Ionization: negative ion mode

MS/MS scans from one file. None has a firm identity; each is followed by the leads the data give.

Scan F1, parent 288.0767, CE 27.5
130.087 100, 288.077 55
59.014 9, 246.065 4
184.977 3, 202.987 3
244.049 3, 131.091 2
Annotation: Fragments with one fitting formula: 130.087 C6H12NO2-, 59.014 C2H3O2-. Candidate ion formulas, none certain: C8H18NO8S- (77% of fragment height); C8H20NO6P2- (50% of fragment height). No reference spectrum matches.

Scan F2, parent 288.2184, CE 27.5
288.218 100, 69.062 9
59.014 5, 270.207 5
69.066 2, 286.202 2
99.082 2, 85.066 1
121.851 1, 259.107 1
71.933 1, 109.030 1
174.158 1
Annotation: Ion C15H30NO4-, likely [M-H]- of C15H31NO4; structure open.

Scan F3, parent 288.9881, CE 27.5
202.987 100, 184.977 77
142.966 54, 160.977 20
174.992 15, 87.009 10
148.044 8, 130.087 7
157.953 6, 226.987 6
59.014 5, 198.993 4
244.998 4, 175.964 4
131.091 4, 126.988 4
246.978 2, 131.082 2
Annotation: Losses from the precursor: C3H2O3 to 202.987. Fragments with one fitting formula: 87.009 C3H3O3-. Formula: undetermined. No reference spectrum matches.

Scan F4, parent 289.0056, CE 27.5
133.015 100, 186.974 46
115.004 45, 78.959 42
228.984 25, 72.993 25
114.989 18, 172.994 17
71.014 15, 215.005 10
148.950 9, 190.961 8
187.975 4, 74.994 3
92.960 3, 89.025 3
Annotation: Losses from the precursor: C2H4O2 to 228.984. Fragments with one fitting formula: 72.993 C2HO3-, 71.014 C3H3O2-. Formula: undetermined. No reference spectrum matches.

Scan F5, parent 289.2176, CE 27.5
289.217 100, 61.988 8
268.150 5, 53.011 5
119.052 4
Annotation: Best ion formula, uncertain: C19H29O2-.

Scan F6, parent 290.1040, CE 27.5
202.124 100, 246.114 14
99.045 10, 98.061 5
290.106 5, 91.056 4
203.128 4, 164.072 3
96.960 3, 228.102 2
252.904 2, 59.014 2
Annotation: Losses from the precursor: CO2 to 246.114. Candidate ion formulas, none certain: C15H16NO5- (78% of fragment height). The first would be C15H17NO5 as [M-H]-. If C15H16NO5-: fragments: 246.114 C14H16NO3-, 202.124 C13H16NO-, 99.045 C5H7O2-, 98.061 C5H8NO-, 91.056 C7H7-. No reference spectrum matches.

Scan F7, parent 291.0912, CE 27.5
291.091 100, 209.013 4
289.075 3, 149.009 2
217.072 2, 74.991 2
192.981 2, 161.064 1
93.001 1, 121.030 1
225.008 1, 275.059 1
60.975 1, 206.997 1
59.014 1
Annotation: Candidate ion formulas, none certain: C12H19O6S- (79% of fragment height). The first would be C12H20O6S as [M-H]-. If C12H19O6S-: assigned ions: 275.059 C11H15O6S-, 217.072 C9H13O6-, 209.013 C6H9O6S-, 206.997 C6H7O6S-, 192.981 C5H5O6S-, 161.064 C7H13O2S-, 149.009 C4H5O6-, 121.030 C7H5O2-, 93.001 C2H5O2S-, 74.991 C2H3OS-, 60.975 CHOS-, 59.014 C2H3O2-. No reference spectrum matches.

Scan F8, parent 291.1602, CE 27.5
229.159 100 C16H21O- (CH2O3 lost), 59.014 97 C2H3O2-
57.034 94 C3H5O-, 247.171 77 C16H23O2- (CO2 lost)
121.030 71 C7H5O2- (C10H18O2 lost), 205.161 67 C14H21O- (C3H2O3 lost)
187.149 52 C14H19- (C3H4O4 lost), 291.163 46 precursor
156.139 41, 203.145 33 C14H19O- (C3H4O3 lost)
190.101 30 C12H14O2-•, 209.047 30
178.100 29 C11H14O2-•, 189.130 28
157.024 27, 126.067 26
97.066 25 C6H9O- (C11H14O3 lost), 181.794 23
Annotation: Ion C17H23O4-, likely [M-H]- of C17H24O4; structure open.

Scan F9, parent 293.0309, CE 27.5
161.061 100 C10H9O2- (C3O6 lost), 133.066 93
249.040 62 C12H9O6- (CO2 lost), 151.040 47
293.030 38 precursor, 107.050 36
205.051 27 C11H9O4- (C2O4 lost), 115.056 27 C9H7- (C4H2O8 lost)
159.045 23 C10H7O2- (C3H2O6 lost), 143.050 17 C10H7O- (C3H2O7 lost)
71.014 16 C3H3O2-, 99.009 15 C4H3O3- (C9H6O5 lost)
93.035 15 C6H5O- (C7H4O7 lost), 59.014 15 C2H3O2-
89.025 13, 69.035 10
131.050 10 C9H7O- (C4H2O7 lost), 117.071 9
Annotation: Best ion formula, uncertain: C13H9O8-.

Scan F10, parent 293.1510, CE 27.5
293.151 100 precursor, 130.088 51 C6H12NO2- (C9H9NO2 lost)
107.050 20 C7H7O- (C8H14N2O3 lost), 131.072 14 C6H11O3- (C9H10N2O lost)
141.104 12 C7H13N2O- (C8H8O3 lost), 59.014 10 C2H3O2-
187.109 8 C8H15N2O3- (C7H6O lost), 69.101 5
71.014 5 C3H3O2-, 232.134 4 C14H18NO2- (CH3NO2 lost)
143.119 4 C7H15N2O- (C8H6O3 lost), 119.050 3 C8H7O- (C7H14N2O3 lost)
134.061 3 C8H8NO- (C7H13NO3 lost), 89.024 3 C3H5O3-
85.066 2 C5H9O-, 101.025 2 C4H5O3- (C11H16N2O lost)
73.041 2 C2H5N2O-, 119.035 2
Annotation: Tentatively H-Tyr-Leu-OH, CC(C)CC(NC(=O)C(N)Cc1ccc(O)cc1)C(=O)O or a related isomer (C15H22N2O4, [M-H]-). Class: Carboxylic acids and derivatives.
Chance of each structure for C15H22N2O4 [M-H]-: H-Tyr-Leu-OH, CC(C)CC(NC(=O)C(N)Cc1ccc(O)cc1)C(=O)O (0.52) | H-Tyr-Ile-OH, CCC(C)C(NC(=O)C(N)Cc1ccc(O)cc1)C(=O)O (0.34) | something else (0.14)

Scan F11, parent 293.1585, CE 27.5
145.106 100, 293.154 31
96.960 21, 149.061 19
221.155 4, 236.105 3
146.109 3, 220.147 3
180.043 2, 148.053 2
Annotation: Candidate ion formulas, none certain: C17H25O2S- (65% of fragment height). The first would be C17H26O2S as [M-H]-. If C17H25O2S-: assigned ions: 221.155 C14H21O2-, 149.061 C9H9O2-, 145.106 C8H17S-. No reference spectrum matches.

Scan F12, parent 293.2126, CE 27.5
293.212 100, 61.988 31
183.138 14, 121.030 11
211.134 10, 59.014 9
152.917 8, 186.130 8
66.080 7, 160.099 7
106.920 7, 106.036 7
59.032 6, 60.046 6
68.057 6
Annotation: Best ion formula, uncertain: C18H29O3-.

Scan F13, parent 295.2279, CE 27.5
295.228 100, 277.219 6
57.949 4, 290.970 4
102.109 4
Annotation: Composition C18H31O3-; not identified further.

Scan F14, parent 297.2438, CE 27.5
297.244 100 precursor, 279.233 12 C18H31O2- (H2O lost)
171.103 11 C9H15O3- (C9H18 lost), 127.113 2 C8H15O- (C10H18O2 lost)
183.012 2, 239.144 2
153.128 1, 280.236 1
125.920 1, 125.097 1 C8H13O- (C10H20O2 lost)
164.957 1
Annotation: Tentatively the lipid FA 18:1;O (C18H34O3, [M-H]-).

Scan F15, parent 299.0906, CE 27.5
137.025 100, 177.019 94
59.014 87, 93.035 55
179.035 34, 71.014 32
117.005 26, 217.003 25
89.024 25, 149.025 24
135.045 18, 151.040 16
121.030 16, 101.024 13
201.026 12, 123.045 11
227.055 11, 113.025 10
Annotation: Candidate ion formulas, none certain: C10H20O8P- (84% of fragment height). If C10H20O8P-: peaks explained: 179.035 C9H7O4-, 177.019 C9H5O4-, 151.040 C8H7O3-, 149.025 C8H5O3-, 137.025 C7H5O3-, 135.045 C8H7O2-, 123.045 C7H7O2-, 121.030 C7H5O2-, 113.025 C5H5O3-, 101.024 C4H5O3-, 93.035 C6H5O-, 89.024 C3H5O3-, 71.014 C3H3O2-, 59.014 C2H3O2-. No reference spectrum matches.

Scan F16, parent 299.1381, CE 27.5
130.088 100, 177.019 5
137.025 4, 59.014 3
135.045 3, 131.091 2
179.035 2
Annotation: Candidate ion formulas, none certain: C10H24N2O6P- (87% of fragment height). The first would be C10H25N2O6P as [M-H]-. If C10H24N2O6P-: fragments: 137.025 C7H5O3-, 130.088 C6H12NO2-. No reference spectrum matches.

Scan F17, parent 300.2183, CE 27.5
300.220 100 precursor, 130.088 30 C6H12NO2- (C10H18O2 lost)
199.182 11, 59.014 9 C2H3O2-
169.098 6, 73.041 4
256.203 4, 282.208 4 C16H28NO3- (H2O lost)
171.103 3 C9H15O3- (C7H15NO lost), 127.113 2 C8H15O- (C8H15NO3 lost)
143.119 2, 141.104 2
139.088 1, 131.091 1
298.203 1, 83.050 1 C5H7O-
225.150 1, 283.210 1
Annotation: Ion C16H30NO4-, likely [M-H]- of C16H31NO4; structure open.
Chance of each structure for C16H31NO4 [M-H]-: 3-hydroxydecanoyl leucine, CCCCCCCC(O)CC(=O)NC(CC(C)C)C(=O)O (in silico) (0.09) | CCCC(O)CCCCCC(=O)NC(CC(C)C)C(=O)O (in silico) (0.03) | something else (0.88)

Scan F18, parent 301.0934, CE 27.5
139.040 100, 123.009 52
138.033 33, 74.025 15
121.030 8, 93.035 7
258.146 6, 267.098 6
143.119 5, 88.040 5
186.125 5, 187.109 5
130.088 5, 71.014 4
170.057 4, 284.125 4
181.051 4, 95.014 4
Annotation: Losses from the precursor: C6H10O5 to 139.040. Fragments with one fitting formula: 139.040 C7H7O3-, 93.035 C6H5O-, 74.025 C2H4NO2-. Often a marker: 74.025 (glycinate); isomers are possible. Formula: undetermined. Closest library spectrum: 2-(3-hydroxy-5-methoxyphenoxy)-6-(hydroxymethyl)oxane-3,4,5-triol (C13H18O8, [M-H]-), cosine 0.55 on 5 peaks; too weak to name it.

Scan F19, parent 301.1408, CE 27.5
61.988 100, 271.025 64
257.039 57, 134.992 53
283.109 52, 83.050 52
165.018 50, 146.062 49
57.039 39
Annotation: Best ion formula, uncertain: C13H21N2O6-.

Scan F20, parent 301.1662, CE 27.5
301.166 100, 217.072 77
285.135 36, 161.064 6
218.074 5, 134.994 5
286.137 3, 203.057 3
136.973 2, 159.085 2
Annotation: Candidate ion formulas, none certain: C15H25O6- (58% of fragment height). The first would be C15H26O6 as [M-H]-. If C15H25O6-: fragment formulas: 285.135 C14H21O6-, 217.072 C9H13O6-, 203.057 C8H11O6-, 134.994 C3H3O6-. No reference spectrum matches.

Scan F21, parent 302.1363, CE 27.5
87.009 100 C3H3O3-, 132.030 71 C4H6NO4- (C8H14N2O2 lost)
78.959 53, 228.976 49
284.125 42 C12H18N3O5- (H2O lost), 71.014 28 C3H3O2-
88.041 27 C3H6NO2-, 198.897 27
182.094 13 C8H12N3O2- (C4H8O4 lost), 115.004 13 C4H3O4- (C8H17N3O2 lost)
186.125 13 C8H16N3O2- (C4H4O4 lost), 99.057 12 C4H7N2O-
166.975 12, 142.976 11
133.015 10 C4H5O5- (C8H15N3O lost), 242.016 9
100.041 8 C4H6NO2-, 102.944 8
Annotation: Ion C12H20N3O6-, likely [M-H]- of C12H21N3O6; structure open.
Chance of each structure for C12H21N3O6 [M-H]-: Nicotianamine, NC(CCNC(CCN1CCC1C(=O)O)C(=O)O)C(=O)O (0.32) | something else (0.68)

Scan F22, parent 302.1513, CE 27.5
302.151 100 precursor, 173.093 67 C7H13N2O3- (C9H7N lost)
115.088 37 C5H11N2O- (C11H9NO2 lost), 129.104 33 C6H13N2O- (C10H7NO2 lost)
74.025 20 C2H4NO2-, 116.051 16 C8H6N- (C8H14N2O3 lost)
116.072 16 C5H10NO2- (C11H10N2O lost), 258.161 11
203.082 10, 155.083 9 C7H11N2O2- (C9H9NO lost)
142.067 8 C10H8N- (C6H12N2O3 lost), 59.014 7 C2H3O2-
71.027 5, 130.066 5 C9H8N- (C7H12N2O3 lost)
125.072 4 C6H9N2O- (C10H11NO2 lost), 127.088 4 C6H11N2O- (C10H9NO2 lost)
216.781 3, 174.097 3
Annotation: Likely Val-trp, CC(C)C(N)C(=O)NC(Cc1c[nH]c2ccccc12)C(=O)O or a close isomer (C16H21N3O3, [M-H]-). Class: Carboxylic acids and derivatives.
Chance of each structure for C16H21N3O3 [M-H]-: Val-trp, CC(C)C(N)C(=O)NC(Cc1c[nH]c2ccccc12)C(=O)O (0.82) | something else (0.18)

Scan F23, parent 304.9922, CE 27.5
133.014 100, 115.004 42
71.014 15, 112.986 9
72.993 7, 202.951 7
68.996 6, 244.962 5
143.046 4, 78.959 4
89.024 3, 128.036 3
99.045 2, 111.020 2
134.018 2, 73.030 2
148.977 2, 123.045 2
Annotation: Fragments with one fitting formula: 115.004 C4H3O4-, 72.993 C2HO3-, 71.014 C3H3O2-. Formula: undetermined. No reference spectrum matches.

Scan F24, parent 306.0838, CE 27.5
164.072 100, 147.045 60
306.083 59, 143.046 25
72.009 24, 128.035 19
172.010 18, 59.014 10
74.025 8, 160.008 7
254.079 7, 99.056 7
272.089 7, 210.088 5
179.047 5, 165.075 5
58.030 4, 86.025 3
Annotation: Fragments with one fitting formula: 143.046 C5H7N2O3-, 128.035 C5H6NO3-, 99.056 C4H7N2O-, 74.025 C2H4NO2-, 72.009 C2H2NO2-, 59.014 C2H3O2-. Candidate ion formulas, none certain: C11H16NO9- (63% of fragment height). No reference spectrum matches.

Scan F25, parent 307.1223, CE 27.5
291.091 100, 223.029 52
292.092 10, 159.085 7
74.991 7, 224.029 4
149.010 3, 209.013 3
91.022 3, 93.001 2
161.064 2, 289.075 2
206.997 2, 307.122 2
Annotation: Candidate ion formulas, none certain: C13H23O6S- (81% of fragment height); C16H20ClN2O2- (50% of fragment height). The first would be C13H24O6S as [M-H]-. If C13H23O6S-: fragments: 291.091 C12H19O6S-, 223.029 C7H11O6S-, 159.085 C8H15OS-, 74.991 C2H3OS-. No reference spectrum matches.
